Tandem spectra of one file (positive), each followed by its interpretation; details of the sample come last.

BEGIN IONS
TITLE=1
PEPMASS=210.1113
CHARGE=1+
55.055 6 C4H7+
69.070 6 C5H9+
80.948 11
81.070 9 C6H9+
82.026 21
84.960 30
86.956 5
88.953 11
95.049 8 C6H7O+
95.085 22 C7H11+
102.970 6
105.070 8 C8H9+
109.101 8 C8H13+
119.086 7 C9H11+ (loss of C2H5NO3)
121.102 7 C9H13+ (loss of C2H3NO3)
123.081 6 C8H11O+ (loss of C3H5NO2)
133.101 12 C10H13+ (loss of CH3NO3)
135.080 7 C9H11O+ (loss of C2H5NO2)
135.116 7 C10H15+ (loss of CHNO3)
146.030 6
147.990 10
151.039 36 C8H7O3+ (loss of C3H9N)
151.112 11 C10H15O+ (loss of CHNO2)
176.980 6
186.965 39
192.102 9 C11H14NO2+ (loss of H2O)
193.122 9
210.112 100 C11H16NO3+ (precursor)
END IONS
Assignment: Tentative composition C11H16NO3+. This spectrum alone may not be enough to confirm it. Confidence 0.50. RT 2.1 min.

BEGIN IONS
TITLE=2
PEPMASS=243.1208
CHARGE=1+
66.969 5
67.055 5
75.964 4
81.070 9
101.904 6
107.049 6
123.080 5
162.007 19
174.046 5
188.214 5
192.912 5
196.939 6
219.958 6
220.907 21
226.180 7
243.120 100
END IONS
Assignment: Fragments with one fitting formula: 81.070 C6H9+, 67.055 C5H7+. RT 2.3 min.

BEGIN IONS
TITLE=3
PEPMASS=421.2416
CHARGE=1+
177.089 100
178.092 7
207.099 78
208.103 7
253.140 5 C9H21N2O6+
283.151 41 C10H23N2O7+
284.153 6
301.162 8 C11H21N6O4+
329.194 4 C13H25N6O4+ (loss of C3H8O3)
END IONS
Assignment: [M+H]+ of C16H32N6O7, probably COCOCN(COC)c1nc(N(COC)COC)nc(N(COC)COC)n1. Confidence 0.76. RT 3.7 min.
Chance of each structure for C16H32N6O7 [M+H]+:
  COCOCN(COC)c1nc(N(COC)COC)nc(N(COC)COC)n1 (0.76)
  other (0.24)

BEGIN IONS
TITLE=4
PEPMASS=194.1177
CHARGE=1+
58.066 15 C3H8N+
72.937 6
89.060 16
109.959 8
110.071 4
113.964 37
131.974 20
133.086 4
135.044 46 C8H7O2+ (loss of C3H9N)
136.048 4
138.066 61
141.970 2
149.060 5 C9H9O2+ (loss of C2H7N)
149.962 7
172.952 7
172.977 7
177.055 5
194.118 100 C11H16NO2+ (precursor)
END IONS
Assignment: Tentative composition C11H16NO2+. Confidence 0.82. RT 2.9 min.
Chance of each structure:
  (4-carboxyphenyl)methyl-trimethylazanium, C[N+](C)(C)Cc1ccc(C(=O)O)cc1 as [M]+ (0.10)
  1,3-Benzodioxolylbutanamine, CCC(N)Cc1ccc2c(c1)OCO2 as [M+H]+ (0.04)
  other (0.86)

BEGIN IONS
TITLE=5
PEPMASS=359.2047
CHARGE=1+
177.088 100
178.092 6
207.099 43 C7H15N2O5+
208.101 4
359.204 15 C14H27N6O5+ (precursor)
END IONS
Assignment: The ion is C14H27N6O5+. Likely class: Organonitrogen compounds. Confidence 0.97. RT 3.6 min.
Chance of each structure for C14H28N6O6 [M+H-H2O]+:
  COCN(CO)c1nc(N(COC)COC)nc(N(COC)COC)n1 (0.30)
  other (0.70)

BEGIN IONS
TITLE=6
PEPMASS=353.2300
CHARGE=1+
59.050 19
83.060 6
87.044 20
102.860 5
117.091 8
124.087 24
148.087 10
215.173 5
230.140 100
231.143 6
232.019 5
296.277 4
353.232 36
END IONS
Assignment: Fragments with one fitting formula: 87.044 C4H7O2+, 83.060 C4H7N2+, 59.050 C3H7O+. RT 3.8 min.

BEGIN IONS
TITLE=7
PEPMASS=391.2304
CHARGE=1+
71.086 4 C5H11+
149.023 27 C8H5O3+
177.088 100
178.092 7
207.099 63
208.102 7
283.151 21
END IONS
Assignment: [M+H]+ of C15H30N6O6, probably Hexa(methoxymethyl)melamine, COCN(COC)c1nc(N(COC)COC)nc(N(COC)COC)n1. Confidence 0.78. RT 3.5 min.
Chance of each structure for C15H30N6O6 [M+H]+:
  Hexa(methoxymethyl)melamine, COCN(COC)c1nc(N(COC)COC)nc(N(COC)COC)n1 (0.78)
  other (0.22)

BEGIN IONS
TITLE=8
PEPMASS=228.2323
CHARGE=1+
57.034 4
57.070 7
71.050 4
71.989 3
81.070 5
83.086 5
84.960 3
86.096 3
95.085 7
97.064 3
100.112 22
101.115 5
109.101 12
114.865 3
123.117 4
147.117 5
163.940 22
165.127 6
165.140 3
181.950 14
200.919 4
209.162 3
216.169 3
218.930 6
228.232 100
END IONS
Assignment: Likely formula C14H29NO ([M+H]+, ion C14H30NO+). RT 1.2 min.

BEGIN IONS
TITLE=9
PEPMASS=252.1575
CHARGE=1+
51.057 3
57.070 4 C4H9+
59.050 7 C3H7O+
73.029 9 C3H5O2+
81.070 5 C6H9+
83.022 16
95.049 7 C6H7O+
95.085 9 C7H11+
104.107 5 C5H14NO+
123.042 10 C5H8NaO2+
133.101 7 C10H13+
189.090 5
252.157 100 C12H23NNaO3+ (precursor)
END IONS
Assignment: Likely formula C12H23NO3 ([M+Na]+, ion C12H23NNaO3+). Another ion of the same compound would help confirm this. Confidence 0.92. RT 3.4 min.

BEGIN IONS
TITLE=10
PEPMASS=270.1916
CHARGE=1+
57.070 4 C4H9+
59.050 17 C3H7O+
69.070 5 C5H9+
84.960 13
89.060 100 C4H9O2+
90.063 6
95.086 4 C7H11+
100.112 6
103.075 4 C5H11O2+
133.086 41 C6H13O3+
147.102 6 C7H15O3+
151.097 4 C6H15O4+
173.010 4
177.112 19 C8H17O4+ (loss of C3H11NO2)
192.911 19
195.123 7 C8H19O5+ (loss of C3H9NO)
210.922 7
220.907 13
227.175 7
228.914 7
238.916 5
248.900 17
253.164 43 C11H25O6+ (loss of NH3)
254.168 6
254.911 6
266.911 6
END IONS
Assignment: Likely formula C11H24O6 ([M+NH4]+, ion C11H28NO6+). A better scan would help confirm this. Confidence 0.90. RT 1.6 min.
Chance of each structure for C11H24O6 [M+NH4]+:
  CC(CO)OCCOCCOCCOCCO (in silico) (0.09)
  CC(O)COCCOCCOCCOCCO (0.09)
  2,5,8,11,14-Pentaoxahexadecan-16-ol, COCCOCCOCCOCCOCCO (0.06)
  other (0.76)

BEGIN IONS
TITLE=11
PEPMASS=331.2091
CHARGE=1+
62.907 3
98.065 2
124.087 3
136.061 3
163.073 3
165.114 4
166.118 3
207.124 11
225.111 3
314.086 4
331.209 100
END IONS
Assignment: Tentative composition C15H32NaO6+. Another ion of the same compound would help confirm this. RT 3.0 min.

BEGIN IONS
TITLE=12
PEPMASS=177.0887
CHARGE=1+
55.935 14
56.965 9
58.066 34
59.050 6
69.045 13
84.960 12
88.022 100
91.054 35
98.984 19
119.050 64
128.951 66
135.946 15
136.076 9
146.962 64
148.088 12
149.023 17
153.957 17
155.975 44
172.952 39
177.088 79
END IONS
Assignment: Fragments with one fitting formula: 69.045 C3H5N2+, 59.050 C3H7O+, 58.066 C3H8N+. RT 3.5 min.

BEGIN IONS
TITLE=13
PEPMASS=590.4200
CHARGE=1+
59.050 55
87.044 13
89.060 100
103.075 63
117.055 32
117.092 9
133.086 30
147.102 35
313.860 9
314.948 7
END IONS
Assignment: Fragments with one fitting formula: 117.055 C5H9O3+, 89.060 C4H9O2+, 87.044 C4H7O2+, 59.050 C3H7O+. Possible markers: 89.060 (polyethylene glycol unit). Tentative formulas, best first: C31H61NO7P+ 0.32. RT 3.2 min.

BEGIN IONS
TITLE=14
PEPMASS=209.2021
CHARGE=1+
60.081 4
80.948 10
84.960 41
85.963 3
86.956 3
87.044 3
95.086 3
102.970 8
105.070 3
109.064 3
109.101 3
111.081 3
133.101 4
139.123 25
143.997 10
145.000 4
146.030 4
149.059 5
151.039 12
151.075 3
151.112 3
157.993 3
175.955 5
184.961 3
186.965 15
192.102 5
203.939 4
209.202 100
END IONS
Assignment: Fragments with one fitting formula: 139.123 C8H15N2+, 109.101 C8H13+, 95.086 C7H11+, 60.081 C3H10N+. RT 3.0 min.

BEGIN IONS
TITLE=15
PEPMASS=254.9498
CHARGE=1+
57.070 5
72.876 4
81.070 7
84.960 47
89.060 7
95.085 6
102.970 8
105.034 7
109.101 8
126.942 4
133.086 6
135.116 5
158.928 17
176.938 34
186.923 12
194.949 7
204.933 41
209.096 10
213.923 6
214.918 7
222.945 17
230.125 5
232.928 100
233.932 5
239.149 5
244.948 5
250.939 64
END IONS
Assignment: Reads as inorganic or metal-containing ion. Confidence 0.80. RT 3.3 min.

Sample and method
Acquired on: Q Exactive
Preparation in this study: Thermo Vanquish UHPLC coupled to Q Exactive, data-dependent acquisition, positive ionisation mode.
Run details: method: Q Exactive, Vanquish, DDA, positive mode
Dataset: cyclic peptide 94NPD2 - positive mode
